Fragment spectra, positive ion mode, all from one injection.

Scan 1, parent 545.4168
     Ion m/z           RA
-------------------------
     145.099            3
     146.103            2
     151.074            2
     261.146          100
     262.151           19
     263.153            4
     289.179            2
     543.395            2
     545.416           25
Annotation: Best ion formula, uncertain: C32H58NaO5+. A better scan would help confirm this. Confidence 0.78. Retention 8.8 min.
Annotated peaks: 545.416 precursor; 261.146 C14H22NaO3+

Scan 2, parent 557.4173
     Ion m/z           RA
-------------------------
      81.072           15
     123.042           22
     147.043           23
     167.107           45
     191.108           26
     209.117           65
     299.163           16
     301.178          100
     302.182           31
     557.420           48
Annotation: Best ion formula, uncertain: C35H57O5+. A better scan would help confirm this. Retention 8.8 min.

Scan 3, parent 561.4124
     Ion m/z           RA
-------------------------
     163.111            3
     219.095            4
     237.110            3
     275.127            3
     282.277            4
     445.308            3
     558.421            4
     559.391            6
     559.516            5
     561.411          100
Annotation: Best ion formula, uncertain: C32H58NaO6+. Another ion of the same compound would help confirm this. Retention 8.8 min.

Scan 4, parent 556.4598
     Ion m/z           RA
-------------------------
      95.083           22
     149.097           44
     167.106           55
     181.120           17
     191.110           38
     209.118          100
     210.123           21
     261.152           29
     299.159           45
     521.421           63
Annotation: Best ion formula, uncertain: C32H62NO6+. A better scan would help confirm this. Retention 8.9 min.

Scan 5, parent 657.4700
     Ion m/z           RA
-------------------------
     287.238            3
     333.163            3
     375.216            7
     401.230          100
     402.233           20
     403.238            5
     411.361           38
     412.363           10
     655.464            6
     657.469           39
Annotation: Ion C38H66NaO7+, likely [M+Na]+ of C38H66O7; structure open. A better scan would help confirm this. Confidence 0.89. Retention 9.0 min.
Annotated peaks: 401.230 C22H34NaO5+

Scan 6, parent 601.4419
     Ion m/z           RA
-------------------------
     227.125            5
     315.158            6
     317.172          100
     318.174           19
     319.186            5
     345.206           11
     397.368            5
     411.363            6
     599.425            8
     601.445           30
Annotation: Best ion formula, uncertain: C37H61O6+. A better scan would help confirm this. Retention 9.0 min.

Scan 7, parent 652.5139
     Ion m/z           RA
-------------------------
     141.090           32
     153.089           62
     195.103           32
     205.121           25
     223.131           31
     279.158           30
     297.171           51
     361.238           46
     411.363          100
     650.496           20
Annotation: Best ion formula, uncertain: C38H70NO7+. Another ion of the same compound would help confirm this. Retention 9.0 min.

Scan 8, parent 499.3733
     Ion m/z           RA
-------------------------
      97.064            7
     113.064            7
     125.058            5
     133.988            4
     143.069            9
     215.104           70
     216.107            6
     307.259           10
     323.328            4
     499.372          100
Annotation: Best ion formula, uncertain: C30H52NaO4+. A better scan would help confirm this. Confidence 0.73. Retention 9.0 min.
Annotated peaks: 499.372 precursor; 307.259 C18H36NaO2+ (C12H16O2 lost); 215.104 C12H16NaO2+; 143.069 C5H12NaO3+; 125.058 C5H10NaO2+; 97.064 C6H9O+
Candidates for C30H52O4 [M+Na]+, with the chance of each: Panaxatriol, CC1(C)CCCC(C)(C2CCC3(C)C2C(O)CC2C4(C)CCC(O)C(C)(C)C4C(O)CC23C)O1 17%; CC(C)(O)C1CCC(C)(C2CCC3(C)C2C(O)CC2C4(C)CCC(O)C(C)(C)C4CCC23C)O1 3%; none of these 80%

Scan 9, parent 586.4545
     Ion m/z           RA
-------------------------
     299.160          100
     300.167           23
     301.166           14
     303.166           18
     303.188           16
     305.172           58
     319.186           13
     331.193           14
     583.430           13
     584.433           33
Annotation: Best ion formula, uncertain: C29H64NO10+. The call may need more than this one scan. Retention 9.1 min.

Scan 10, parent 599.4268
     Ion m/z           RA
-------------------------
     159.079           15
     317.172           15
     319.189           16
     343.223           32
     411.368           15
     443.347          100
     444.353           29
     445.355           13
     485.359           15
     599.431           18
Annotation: No formula scored well. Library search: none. Retention 9.2 min.

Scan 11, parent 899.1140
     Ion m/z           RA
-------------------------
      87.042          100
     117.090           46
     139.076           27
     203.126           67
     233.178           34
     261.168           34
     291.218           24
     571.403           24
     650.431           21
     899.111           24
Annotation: Low-mass fragments fit 139.076 C8H11O2+. No formula scored well. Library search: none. Retention 9.2 min.

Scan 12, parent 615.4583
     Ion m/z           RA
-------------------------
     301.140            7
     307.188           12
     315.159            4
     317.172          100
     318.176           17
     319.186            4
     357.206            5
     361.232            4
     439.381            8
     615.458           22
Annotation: Best ion formula, uncertain: C36H64NaO6+. Confidence 0.57. Retention 9.3 min.
Annotated peaks: 615.458 precursor; 439.381 C27H51O4+ (C9H13NaO2 lost); 357.206 C20H30NaO4+; 317.172 C17H26NaO4+; 307.188 C16H28NaO4+; 301.140 C16H22NaO4+
Candidates for C36H64O6 [M+Na]+, with the chance of each: CCCCCCCCCCCC=CCCC(O)C(O)CCC(O)C1CCC(CCCCCCCC2=CC(C)OC2=O)O1 17%; CCCCCCCCCCC(O)C1CCC(C2CCC(C(O)CCCCCCCCCCCC3=CC(C)OC3=O)O2)O1 9%; calamistrin E, CCCCCCCCCC=CCCC(O)C1CCC(C(O)CCCCCCCCCC(O)CCC2=CC(C)OC2=O)O1 8%; CCCCCCCCCCC(O)C1CCC(C2CCC(C(O)CCCCCCCCC(O)CC3=CC(C)OC3=O)C2)O1 6%; none of these 60%

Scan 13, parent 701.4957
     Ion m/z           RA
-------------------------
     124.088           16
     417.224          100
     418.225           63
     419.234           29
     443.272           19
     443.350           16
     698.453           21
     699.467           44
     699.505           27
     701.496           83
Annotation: No formula scored well. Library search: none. Retention 9.3 min.

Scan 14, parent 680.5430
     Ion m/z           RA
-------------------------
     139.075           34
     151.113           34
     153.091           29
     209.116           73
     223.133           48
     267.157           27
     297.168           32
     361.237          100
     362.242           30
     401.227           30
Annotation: Low-mass fragments fit 151.113 C10H15O+. No formula scored well. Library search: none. Retention 9.3 min.

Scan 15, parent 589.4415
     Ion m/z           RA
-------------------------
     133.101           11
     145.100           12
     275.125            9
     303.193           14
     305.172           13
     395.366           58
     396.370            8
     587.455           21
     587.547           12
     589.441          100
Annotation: Low-mass fragments fit 133.101 C10H13+. No formula scored well. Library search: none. Retention 9.3 min.

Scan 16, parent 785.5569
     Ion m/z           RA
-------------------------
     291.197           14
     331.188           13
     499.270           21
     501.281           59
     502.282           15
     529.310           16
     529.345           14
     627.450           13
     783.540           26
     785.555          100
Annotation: No formula scored well. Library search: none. Retention 9.4 min.

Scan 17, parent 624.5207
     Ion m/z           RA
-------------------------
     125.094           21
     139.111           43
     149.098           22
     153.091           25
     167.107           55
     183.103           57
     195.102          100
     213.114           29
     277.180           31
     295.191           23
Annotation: Best ion formula, uncertain: C37H70NO6+. Confidence 0.67. Retention 9.4 min.
Annotated peaks: 295.191 C17H27O4+; 277.180 C17H25O3+; 213.114 C14H15NO+•; 195.102 C11H15O3+; 183.103 C10H15O3+; 167.107 C10H15O2+; 153.091 C9H13O2+; 139.111 C9H15O+

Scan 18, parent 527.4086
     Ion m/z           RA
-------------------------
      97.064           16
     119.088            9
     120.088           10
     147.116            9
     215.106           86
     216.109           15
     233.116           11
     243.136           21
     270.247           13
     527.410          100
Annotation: Best ion formula, uncertain: C34H55O4+. Confidence 0.66. Retention 9.4 min.
Annotated peaks: 527.410 precursor; 233.116 C14H17O3+; 215.106 C14H15O2+; 147.116 C11H15+; 97.064 C6H9O+

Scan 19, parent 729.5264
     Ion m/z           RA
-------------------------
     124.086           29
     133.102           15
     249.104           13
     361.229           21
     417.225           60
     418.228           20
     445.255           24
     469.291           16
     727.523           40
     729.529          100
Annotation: Low-mass fragments fit 133.102 C10H13+. No formula scored well. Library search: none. Retention 9.4 min.

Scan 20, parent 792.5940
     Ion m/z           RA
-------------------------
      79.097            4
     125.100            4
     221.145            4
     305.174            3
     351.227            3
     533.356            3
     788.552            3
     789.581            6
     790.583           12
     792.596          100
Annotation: Best ion formula, uncertain: C44H83NNaO9+. Another ion of the same compound would help confirm this. Retention 9.5 min.

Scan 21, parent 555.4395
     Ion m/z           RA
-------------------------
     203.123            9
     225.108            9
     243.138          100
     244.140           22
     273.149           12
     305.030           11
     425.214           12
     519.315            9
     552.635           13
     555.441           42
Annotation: Best ion formula, uncertain: C36H59O4+. Confidence 0.55. Retention 9.5 min.
Annotated peaks: 555.441 precursor; 273.149 C17H21O3+; 243.138 C16H19O2+

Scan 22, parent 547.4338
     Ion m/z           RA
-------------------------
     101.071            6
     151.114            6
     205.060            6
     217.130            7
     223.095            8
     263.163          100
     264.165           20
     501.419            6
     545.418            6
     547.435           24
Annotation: Low-mass fragments fit 101.071 C4H9N2O+. No formula scored well. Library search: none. Retention 9.5 min.

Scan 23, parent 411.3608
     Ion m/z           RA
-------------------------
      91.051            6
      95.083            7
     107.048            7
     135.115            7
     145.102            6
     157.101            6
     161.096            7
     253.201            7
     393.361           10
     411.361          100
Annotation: Best ion formula, uncertain: C29H47O+. A better scan would help confirm this. Retention 9.6 min.

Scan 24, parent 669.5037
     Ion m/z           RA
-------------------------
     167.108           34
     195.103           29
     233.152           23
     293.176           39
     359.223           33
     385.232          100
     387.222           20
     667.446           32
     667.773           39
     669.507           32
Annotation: Low-mass fragments fit 167.108 C10H15O2+. No formula scored well. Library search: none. Retention 9.6 min.

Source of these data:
Source: Homo sapiens
Acquired on: maXis
Study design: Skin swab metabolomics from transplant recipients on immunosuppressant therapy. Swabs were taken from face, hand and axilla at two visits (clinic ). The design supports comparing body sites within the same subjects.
Material: hand skin swab
Treatment: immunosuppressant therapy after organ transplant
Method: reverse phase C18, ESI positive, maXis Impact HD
Extract: methanol 100%
Clinical group: transplant recipients, chronic illness
Side: Right
Time: lab visit
Title: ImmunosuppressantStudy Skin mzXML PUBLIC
